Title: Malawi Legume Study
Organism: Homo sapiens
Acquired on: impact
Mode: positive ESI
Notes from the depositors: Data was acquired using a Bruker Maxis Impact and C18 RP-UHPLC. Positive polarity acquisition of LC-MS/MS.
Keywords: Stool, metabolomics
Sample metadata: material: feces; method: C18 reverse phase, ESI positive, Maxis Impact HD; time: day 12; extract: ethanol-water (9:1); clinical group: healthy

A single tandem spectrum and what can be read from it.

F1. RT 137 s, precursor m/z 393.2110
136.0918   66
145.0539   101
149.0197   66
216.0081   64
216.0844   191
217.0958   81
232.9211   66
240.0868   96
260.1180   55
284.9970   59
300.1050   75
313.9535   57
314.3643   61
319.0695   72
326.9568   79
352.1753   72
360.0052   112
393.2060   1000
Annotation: Best ion formula, uncertain: C16H34NaO9+. Another ion of the same compound would help confirm this.
